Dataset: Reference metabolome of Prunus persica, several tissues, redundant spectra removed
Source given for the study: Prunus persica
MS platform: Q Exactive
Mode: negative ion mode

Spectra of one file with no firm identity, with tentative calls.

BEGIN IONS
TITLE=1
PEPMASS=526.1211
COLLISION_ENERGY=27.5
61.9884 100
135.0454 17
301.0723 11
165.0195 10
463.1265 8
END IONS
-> Formula candidates: C22H24NO14-, score 0.72. Under C22H24NO14-: peaks explained: 301.0723 C16H13O6-, 165.0195 C8H5O4-, 135.0454 C8H7O2-.

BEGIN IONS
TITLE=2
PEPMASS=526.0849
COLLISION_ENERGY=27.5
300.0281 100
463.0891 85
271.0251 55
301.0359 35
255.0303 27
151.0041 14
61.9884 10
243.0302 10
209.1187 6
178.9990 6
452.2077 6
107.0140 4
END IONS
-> Formula candidates: C21H20NO15-, score 0.34.

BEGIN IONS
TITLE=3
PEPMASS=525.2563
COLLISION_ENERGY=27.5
137.0245 100 C7H5O3-
59.0139 89 C2H3O2-
71.0138 75 C3H3O2-
93.0346 74 C6H5O-
89.0244 63 C3H5O3-
465.2353 60 C21H37O11-
101.0245 54 C4H5O3-
121.0295 46 C7H5O2-
179.0562 39 C6H11O6-
119.0351 26 C4H7O4-
113.0245 25 C5H5O3-
85.0295 25 C4H5O2-
161.0456 21 C6H9O5-
73.0295 19 C3H5O2-
285.0417 18 C15H9O6-
227.0715 15 C14H11O3-
255.0307 14
221.0669 13 C8H13O7-
337.0786 10 C12H17O11-
284.0336 8
83.0139 7 C4H3O2-
125.0243 7 C6H5O3-
131.0350 7 C5H7O4-
87.0087 7 C3H3O3-
173.0459 7 C7H9O5-
135.0453 7 C8H7O2-
109.0296 6 C6H5O2-
227.0354 6 C13H7O4-
END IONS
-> Best ion formula, uncertain: C23H41O13-.

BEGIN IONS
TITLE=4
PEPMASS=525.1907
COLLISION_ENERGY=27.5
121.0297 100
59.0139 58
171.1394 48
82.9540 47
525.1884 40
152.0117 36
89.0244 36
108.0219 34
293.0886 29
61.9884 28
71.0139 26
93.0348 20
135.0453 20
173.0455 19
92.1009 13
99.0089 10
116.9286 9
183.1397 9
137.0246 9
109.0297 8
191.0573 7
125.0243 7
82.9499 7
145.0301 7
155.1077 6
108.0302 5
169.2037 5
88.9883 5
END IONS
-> By mass alone: 171.1394 C10H19O2-, 155.1077 C9H15O2-, 125.0243 C6H5O3-, 109.0297 C6H5O2-, 99.0089 C4H3O3-, 93.0348 C6H5O-, 89.0244 C3H5O3-, 71.0139 C3H3O2-, 59.0139 C2H3O2-. Possible markers: 93.0348 (phenolate), 89.0244 (lactate).

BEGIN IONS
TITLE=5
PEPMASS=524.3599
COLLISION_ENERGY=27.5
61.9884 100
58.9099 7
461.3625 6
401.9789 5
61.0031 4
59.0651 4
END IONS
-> Formula candidates: C29H50NO7-, score 0.40.

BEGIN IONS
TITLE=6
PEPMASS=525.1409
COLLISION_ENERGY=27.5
121.0296 100 C7H5O2-
525.1390 46 C27H25O11- (precursor)
93.0346 37 C6H5O-
241.0507 12 C14H9O4-
59.0139 12 C2H3O2-
61.9884 8
211.0405 7 C13H7O3-
109.0297 6 C6H5O2-
258.0534 5
108.0221 5
152.0114 4
215.0718 4
153.0189 4
END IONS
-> Best ion formula, uncertain: C27H25O11-.

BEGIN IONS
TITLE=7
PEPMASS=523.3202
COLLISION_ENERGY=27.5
487.3439 100 C30H47O5-
441.3391 16 C29H45O3-
END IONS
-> C30H48ClO5-; most likely C30H48O5 as [M+Cl]-. No structure assigned.
Possible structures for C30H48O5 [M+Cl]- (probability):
  Asiatic Acid, CC1CCC2(C(=O)O)CCC3(C)C(=CCC4C5(C)CC(O)C(O)C(C)(CO)C5CCC43C)C2C1C, p=36%
  euscaphic acid, CC1CCC2(C(=O)O)CCC3(C)C(=CCC4C5(C)CC(O)C(O)C(C)(C)C5CCC43C)C2C1(C)O, p=8%
  bayogenin, CC1(C)CCC2(C(=O)O)CCC3(C)C(=CCC4C5(C)CC(O)C(O)C(C)(CO)C5CCC43C)C2C1, p=4%
  something else, p=52%

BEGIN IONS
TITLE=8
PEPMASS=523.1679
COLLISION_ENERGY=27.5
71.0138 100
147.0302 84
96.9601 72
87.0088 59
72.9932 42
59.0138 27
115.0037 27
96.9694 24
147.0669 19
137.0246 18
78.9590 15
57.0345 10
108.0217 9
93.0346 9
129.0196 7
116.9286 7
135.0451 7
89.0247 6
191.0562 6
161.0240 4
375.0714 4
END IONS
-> By mass alone: 147.0302 C5H7O5-, 129.0196 C5H5O4-, 115.0037 C4H3O4-, 93.0346 C6H5O-, 89.0247 C3H5O3-, 87.0088 C3H3O3-, 72.9932 C2HO3-, 71.0138 C3H3O2-, 59.0138 C2H3O2-, 57.0345 C3H5O-.

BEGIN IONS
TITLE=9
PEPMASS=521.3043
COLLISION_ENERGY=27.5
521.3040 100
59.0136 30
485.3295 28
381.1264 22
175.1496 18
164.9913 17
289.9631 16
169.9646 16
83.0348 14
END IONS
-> Best ion formula, uncertain: C30H46ClO5-.

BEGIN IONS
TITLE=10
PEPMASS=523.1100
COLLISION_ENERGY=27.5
137.0246 100 C7H5O3-
93.0346 58 C6H5O-
121.0296 15 C7H5O2-
71.0139 5 C3H3O2-
285.0623 4
END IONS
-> Best ion formula, uncertain: C23H23O14-.

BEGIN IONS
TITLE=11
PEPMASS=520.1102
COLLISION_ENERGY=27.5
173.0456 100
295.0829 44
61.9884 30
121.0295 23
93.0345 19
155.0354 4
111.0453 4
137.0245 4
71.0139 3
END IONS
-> Formula candidates: C23H22NO13-, score 0.86; C24H26NO8S2-, score 0.12. Under C23H22NO13-: fragment formulas: 295.0829 C14H15O7-, 173.0456 C7H9O5-, 155.0354 C7H7O4-, 121.0295 C7H5O2-, 111.0453 C6H7O2-, 93.0345 C6H5O-.

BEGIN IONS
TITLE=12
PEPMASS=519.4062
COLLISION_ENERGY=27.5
59.0139 100 C2H3O2-
END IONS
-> Best ion formula, uncertain: C32H55O5-.

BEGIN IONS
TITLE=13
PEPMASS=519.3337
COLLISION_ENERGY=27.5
501.3232 100 C30H45O6-
389.2854 8 C28H37O-
519.3339 4 C30H47O7- (precursor)
59.0139 4
END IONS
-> Best ion formula, uncertain: C30H47O7-.

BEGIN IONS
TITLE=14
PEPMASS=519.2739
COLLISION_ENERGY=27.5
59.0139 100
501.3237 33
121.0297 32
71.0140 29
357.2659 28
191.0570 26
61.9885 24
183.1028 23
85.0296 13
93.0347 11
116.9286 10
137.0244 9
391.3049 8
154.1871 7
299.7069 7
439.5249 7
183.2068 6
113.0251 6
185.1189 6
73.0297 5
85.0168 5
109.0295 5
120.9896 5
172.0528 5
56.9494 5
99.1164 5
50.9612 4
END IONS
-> By mass alone: 113.0251 C5H5O3-, 109.0295 C6H5O2-, 93.0347 C6H5O-, 85.0296 C4H5O2-, 73.0297 C3H5O2-, 71.0140 C3H3O2-, 59.0139 C2H3O2-.

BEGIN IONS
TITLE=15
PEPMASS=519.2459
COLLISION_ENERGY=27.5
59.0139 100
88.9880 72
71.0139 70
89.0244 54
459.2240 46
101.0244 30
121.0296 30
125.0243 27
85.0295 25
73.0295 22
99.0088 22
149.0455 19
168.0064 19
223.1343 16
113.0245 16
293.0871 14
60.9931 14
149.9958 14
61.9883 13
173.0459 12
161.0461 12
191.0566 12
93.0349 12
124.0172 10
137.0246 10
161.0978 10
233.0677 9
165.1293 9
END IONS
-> By mass alone: 173.0459 C7H9O5-, 165.1293 C11H17O-, 161.0461 C6H9O5-, 125.0243 C6H5O3-, 113.0245 C5H5O3-, 101.0244 C4H5O3-, 99.0088 C4H3O3-, 93.0349 C6H5O-, 89.0244 C3H5O3-, 85.0295 C4H5O2-, 73.0295 C3H5O2-, 71.0139 C3H3O2-, 59.0139 C2H3O2-. Possible markers: 113.0245 (hexuronic acid or hexose fragment), 89.0244 (lactate). Formula candidates: C24H39O12-, score 0.45; C25H35N4O8-, score 0.09. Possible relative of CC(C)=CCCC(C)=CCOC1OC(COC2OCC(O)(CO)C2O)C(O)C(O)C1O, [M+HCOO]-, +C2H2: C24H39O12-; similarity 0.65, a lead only.

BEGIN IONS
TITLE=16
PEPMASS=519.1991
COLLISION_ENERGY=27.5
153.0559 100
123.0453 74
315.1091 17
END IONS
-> By mass alone: 153.0559 C8H9O3-, 123.0453 C7H7O2-. Formula candidates: C25H31N2O10-, score 0.20.

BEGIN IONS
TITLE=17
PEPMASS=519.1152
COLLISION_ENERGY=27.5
121.0296 100 C7H5O2-
165.0194 71 C8H5O4-
191.0561 12 C7H11O6-
59.0139 10 C2H3O2-
71.0137 7 C3H3O2-
89.0245 6 C3H5O3-
101.0246 5 C4H5O3-
96.9603 5
85.0296 3
135.0452 3
END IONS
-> C24H23O13-; most likely C24H24O13 as [M-H]-. No structure assigned.

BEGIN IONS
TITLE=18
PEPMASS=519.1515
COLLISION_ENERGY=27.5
121.0296 100 C7H5O2-
131.0349 7 C5H7O4-
59.0139 5 C2H3O2-
397.1145 5 C18H21O10-
135.0453 5 C8H7O2-
88.9881 4 C2HO4-
73.0296 4
71.0139 4
116.9286 3
END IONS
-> Best ion formula, uncertain: C25H27O12-.

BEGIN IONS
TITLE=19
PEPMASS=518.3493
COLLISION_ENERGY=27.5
61.9883 100
59.0139 19 C2H3O2-
92.1011 4
END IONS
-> Best ion formula, uncertain: C30H48NO6-.
